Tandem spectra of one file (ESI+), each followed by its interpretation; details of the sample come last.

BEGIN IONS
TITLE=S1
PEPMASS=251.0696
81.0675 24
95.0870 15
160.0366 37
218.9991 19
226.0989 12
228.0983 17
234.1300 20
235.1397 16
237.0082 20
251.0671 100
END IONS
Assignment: Best ion formula, uncertain: C14H12NaO3+. This ion alone may not settle the call. Much of the strong signal is not assigned to this ion. Retention 8.2 min.

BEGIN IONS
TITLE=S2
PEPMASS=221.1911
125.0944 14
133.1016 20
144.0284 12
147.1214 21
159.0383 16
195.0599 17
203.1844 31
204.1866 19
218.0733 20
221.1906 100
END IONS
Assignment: Best ion formula, uncertain: C15H25O+. Retention 8.2 min.

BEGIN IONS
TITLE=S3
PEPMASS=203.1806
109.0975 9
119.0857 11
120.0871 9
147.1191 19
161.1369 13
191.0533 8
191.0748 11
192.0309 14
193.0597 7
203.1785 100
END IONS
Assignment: Best ion formula, uncertain: C15H23+. Retention 8.2 min.

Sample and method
Organism: Citrus sinensis
MS platform: maXis 4G
Preparation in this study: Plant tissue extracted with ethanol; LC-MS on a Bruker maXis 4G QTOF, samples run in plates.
Strain: Hamlin
Genotype: rootstock: Swingle
Hlb disease rating: 1
Health: Survivor
Material: Roots
Study: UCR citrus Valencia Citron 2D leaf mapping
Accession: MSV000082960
